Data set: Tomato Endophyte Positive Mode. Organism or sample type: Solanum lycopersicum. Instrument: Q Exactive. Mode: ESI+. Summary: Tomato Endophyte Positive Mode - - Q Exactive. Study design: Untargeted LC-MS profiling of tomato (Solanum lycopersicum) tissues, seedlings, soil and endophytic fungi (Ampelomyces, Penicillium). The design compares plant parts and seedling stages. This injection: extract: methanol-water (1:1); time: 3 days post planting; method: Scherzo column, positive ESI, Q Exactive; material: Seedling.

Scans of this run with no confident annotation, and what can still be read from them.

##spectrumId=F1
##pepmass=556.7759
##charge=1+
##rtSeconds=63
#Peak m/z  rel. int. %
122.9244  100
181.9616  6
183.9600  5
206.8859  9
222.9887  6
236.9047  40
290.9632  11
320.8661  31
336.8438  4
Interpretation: Reads as inorganic or metal-containing ion.

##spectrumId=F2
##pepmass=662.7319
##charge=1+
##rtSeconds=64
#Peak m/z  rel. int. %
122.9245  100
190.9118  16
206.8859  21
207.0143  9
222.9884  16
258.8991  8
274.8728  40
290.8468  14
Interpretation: Reads as inorganic or metal-containing ion.

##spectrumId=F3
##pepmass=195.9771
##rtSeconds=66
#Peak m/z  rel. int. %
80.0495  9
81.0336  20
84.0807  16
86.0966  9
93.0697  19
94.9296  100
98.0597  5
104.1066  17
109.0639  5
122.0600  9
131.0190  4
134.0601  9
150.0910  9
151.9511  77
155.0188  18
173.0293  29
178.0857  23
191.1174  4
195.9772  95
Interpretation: No annotation.

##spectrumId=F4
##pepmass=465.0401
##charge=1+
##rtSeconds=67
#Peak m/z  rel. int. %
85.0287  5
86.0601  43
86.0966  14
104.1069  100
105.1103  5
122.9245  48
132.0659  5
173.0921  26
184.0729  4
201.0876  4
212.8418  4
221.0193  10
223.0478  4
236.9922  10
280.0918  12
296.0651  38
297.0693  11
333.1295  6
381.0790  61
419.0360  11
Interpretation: Losses from the precursor: CH2O2 to 419.0360. Low-mass fragments fit 173.0921 C7H13N2O3+, 104.1069 C5H14NO+, 86.0966 C5H12N+, 86.0601 C4H8NO+. Often a marker: 104.1069 (choline); isomers are possible.

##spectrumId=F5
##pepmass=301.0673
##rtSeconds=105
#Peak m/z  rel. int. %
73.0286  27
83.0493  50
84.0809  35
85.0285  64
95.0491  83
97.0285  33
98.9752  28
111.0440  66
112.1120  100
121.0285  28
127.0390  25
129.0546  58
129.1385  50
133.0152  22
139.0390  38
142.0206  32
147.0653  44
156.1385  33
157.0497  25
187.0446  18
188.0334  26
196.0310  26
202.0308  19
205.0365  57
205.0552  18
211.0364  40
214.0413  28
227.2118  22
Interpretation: Ranked ion formulas (unconfirmed): C12H17N2O3S2+ (77% of fragment height). Low-mass fragments fit 139.0390 C7H7O3+, 129.0546 C6H9O3+, 127.0390 C6H7O3+, 111.0440 C6H7O2+, 97.0285 C5H5O2+, 95.0491 C6H7O+, 85.0285 C4H5O2+, 84.0809 C5H10N+, 83.0493 C5H7O+, 73.0286 C3H5O2+. Often a marker: 84.0809 (lysine or pipecolate immonium); isomers are possible.

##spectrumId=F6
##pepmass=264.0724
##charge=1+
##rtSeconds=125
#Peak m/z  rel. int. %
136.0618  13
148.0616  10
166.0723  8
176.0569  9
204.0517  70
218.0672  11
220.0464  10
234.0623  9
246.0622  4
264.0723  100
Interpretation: C10H10N5O4+; most likely C10H9N5O4 as [M+H]+. No structure assigned.
Fragment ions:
- 264.0723: C10H10N5O4+ precursor
- 246.0622: C10H8N5O3+ loss of H2O
- 234.0623: C9H8N5O3+ loss of CH2O
- 220.0464: C8H6N5O3+ loss of C2H4O
- 218.0672: C9H8N5O2+ loss of CH2O2
- 204.0517: C8H6N5O2+ loss of C2H4O2
- 176.0569: C7H6N5O+ loss of C3H4O3
- 166.0723: C6H8N5O+ loss of C4H2O3
- 148.0616: C6H6N5+ loss of C4H4O4
- 136.0618: C5H6N5+ loss of C5H4O4

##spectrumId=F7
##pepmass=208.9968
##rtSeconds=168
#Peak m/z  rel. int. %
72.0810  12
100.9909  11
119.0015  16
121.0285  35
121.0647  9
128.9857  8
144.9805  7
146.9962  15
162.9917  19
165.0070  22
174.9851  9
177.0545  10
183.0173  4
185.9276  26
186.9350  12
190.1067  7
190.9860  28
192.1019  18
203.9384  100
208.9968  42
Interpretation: Losses from the precursor: H2O to 190.9860, CO2 to 165.0070, CH2O2 to 162.9917.

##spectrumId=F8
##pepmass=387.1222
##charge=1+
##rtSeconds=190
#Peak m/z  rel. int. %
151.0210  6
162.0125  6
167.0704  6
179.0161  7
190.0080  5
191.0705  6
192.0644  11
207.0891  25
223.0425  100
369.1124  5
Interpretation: Ion formula probably C16H23N2O7S+.
Fragment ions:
- 369.1124: C16H21N2O6S+ loss of H2O
- 223.0425: C11H11O3S+ loss of C5H12N2O4
- 207.0891: C11H13NO3+•
- 191.0705: C11H11O3+ loss of C5H12N2O4S
- 179.0161: C9H7O2S+
- 167.0704: C9H11O3+
- 151.0210: C8H7OS+

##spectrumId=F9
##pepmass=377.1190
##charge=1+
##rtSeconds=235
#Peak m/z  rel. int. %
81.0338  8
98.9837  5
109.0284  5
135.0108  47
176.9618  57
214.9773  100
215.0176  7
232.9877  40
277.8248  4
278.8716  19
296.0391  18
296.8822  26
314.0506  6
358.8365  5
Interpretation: Low-mass fragments fit 109.0284 C6H5O2+, 81.0338 C5H5O+.

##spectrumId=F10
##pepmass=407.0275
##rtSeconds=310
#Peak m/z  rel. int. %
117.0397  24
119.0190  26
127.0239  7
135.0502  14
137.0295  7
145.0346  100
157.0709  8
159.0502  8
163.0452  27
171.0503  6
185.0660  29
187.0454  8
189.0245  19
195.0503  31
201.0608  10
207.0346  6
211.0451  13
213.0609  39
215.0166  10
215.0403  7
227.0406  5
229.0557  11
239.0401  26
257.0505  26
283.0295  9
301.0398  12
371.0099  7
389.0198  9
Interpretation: No confident match or formula.

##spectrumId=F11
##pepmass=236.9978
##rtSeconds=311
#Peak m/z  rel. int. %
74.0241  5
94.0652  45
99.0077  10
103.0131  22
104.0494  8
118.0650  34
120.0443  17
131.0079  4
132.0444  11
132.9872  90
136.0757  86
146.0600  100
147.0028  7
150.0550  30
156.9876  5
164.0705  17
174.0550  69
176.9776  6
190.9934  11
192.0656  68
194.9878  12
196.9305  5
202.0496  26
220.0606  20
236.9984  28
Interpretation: Losses from the precursor: C2H2O to 194.9878, CH2O2 to 190.9934.

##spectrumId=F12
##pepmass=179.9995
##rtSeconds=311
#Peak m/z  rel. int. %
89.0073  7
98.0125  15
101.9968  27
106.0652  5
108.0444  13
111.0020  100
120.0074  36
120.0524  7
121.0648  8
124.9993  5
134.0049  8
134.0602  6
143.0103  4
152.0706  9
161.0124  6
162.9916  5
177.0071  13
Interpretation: Not annotated.

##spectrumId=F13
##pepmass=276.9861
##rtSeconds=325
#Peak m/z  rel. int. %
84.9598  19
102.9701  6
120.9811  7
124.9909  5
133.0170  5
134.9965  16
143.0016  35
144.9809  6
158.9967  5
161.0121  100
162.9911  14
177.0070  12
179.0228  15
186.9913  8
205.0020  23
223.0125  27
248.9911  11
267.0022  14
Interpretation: Likely calcium adduct ion: CaC7H9O9+.

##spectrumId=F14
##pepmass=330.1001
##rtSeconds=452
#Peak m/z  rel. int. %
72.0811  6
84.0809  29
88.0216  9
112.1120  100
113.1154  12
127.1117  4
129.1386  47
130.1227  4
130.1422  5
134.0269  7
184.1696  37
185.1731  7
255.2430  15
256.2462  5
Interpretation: Low-mass fragments fit 129.1386 C7H17N2+, 112.1120 C7H14N+, 84.0809 C5H10N+, 72.0811 C4H10N+. Often a marker: 84.0809 (lysine or pipecolate immonium); isomers are possible.

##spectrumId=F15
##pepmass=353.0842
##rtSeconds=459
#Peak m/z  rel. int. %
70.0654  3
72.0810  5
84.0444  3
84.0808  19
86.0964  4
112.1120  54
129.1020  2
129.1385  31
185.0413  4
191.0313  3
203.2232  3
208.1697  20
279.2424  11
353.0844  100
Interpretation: Low-mass fragments fit 129.1385 C7H17N2+, 112.1120 C7H14N+, 86.0964 C5H12N+, 84.0808 C5H10N+, 84.0444 C4H6NO+, 72.0810 C4H10N+, 70.0654 C4H8N+. Often a marker: 84.0808 (lysine or pipecolate immonium); isomers are possible.

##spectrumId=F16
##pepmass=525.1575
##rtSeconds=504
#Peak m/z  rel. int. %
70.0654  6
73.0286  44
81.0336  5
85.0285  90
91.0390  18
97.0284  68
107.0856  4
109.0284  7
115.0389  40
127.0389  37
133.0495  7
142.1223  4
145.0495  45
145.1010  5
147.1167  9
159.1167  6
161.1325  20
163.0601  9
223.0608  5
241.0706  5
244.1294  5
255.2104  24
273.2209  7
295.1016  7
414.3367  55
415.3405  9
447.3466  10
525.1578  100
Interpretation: Low-mass fragments fit 161.1325 C12H17+, 159.1167 C12H15+, 147.1167 C11H15+, 145.1010 C11H13+, 127.0389 C6H7O3+, 115.0389 C5H7O3+, 109.0284 C6H5O2+, 97.0284 C5H5O2+, 91.0390 C3H7O3+, 85.0285 C4H5O2+, 81.0336 C5H5O+, 73.0286 C3H5O2+, 70.0654 C4H8N+.

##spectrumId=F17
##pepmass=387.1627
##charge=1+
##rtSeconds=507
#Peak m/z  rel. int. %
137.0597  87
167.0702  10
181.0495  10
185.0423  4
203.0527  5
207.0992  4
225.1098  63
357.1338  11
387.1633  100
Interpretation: C16H28NaO9+; most likely C16H28O9 as [M+Na]+. No structure assigned.
Fragment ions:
- 387.1633: C16H28NaO9+ precursor
- 225.1098: C10H18NaO4+ loss of C6H10O5
- 207.0992: C10H16NaO3+ loss of C6H12O6
- 203.0527: C6H12NaO6+ loss of C10H16O3
- 185.0423: C6H10NaO5+
- 181.0495: C9H9O4+
- 167.0702: C9H11O3+
- 137.0597: C8H9O2+

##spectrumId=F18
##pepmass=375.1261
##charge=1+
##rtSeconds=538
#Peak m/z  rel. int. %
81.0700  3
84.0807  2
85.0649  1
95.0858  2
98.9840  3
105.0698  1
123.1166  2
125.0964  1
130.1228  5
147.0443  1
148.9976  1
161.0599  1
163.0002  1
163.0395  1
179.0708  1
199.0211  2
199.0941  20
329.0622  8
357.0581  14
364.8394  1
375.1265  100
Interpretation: C14H24NaO10+; most likely C14H24O10 as [M+Na]+. No structure assigned.

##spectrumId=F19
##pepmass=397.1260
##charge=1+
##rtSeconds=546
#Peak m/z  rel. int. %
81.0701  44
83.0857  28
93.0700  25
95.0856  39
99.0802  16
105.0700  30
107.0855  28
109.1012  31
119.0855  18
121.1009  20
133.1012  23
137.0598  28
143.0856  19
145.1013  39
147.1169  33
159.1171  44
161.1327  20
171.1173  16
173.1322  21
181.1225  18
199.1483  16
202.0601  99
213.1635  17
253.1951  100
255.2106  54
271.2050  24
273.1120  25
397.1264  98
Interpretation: Ion formula probably C20H22NaO7+.
Fragment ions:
- 397.1264: C20H22NaO7+ precursor
- 273.1120: C16H17O4+ loss of C4H5NaO3
- 213.1635: C16H21+ loss of C4HNaO7
- 202.0601: C10H11NaO3+•
- 199.1483: C15H19+ loss of C5H3NaO7
- 181.1225: C11H17O2+
- 173.1322: C13H17+
- 171.1173: C13H15+
- 161.1327: C12H17+
- 159.1171: C12H15+
- 147.1169: C11H15+
- 145.1013: C11H13+
- 143.0856: C11H11+
- 137.0598: C8H9O2+
- 133.1012: C10H13+
- 121.1009: C9H13+
- 119.0855: C9H11+
- 109.1012: C8H13+
- 107.0855: C8H11+
- 105.0700: C8H9+
- 99.0802: C6H11O+
- 95.0856: C7H11+
- 93.0700: C7H9+
- 83.0857: C6H11+
- 81.0701: C6H9+
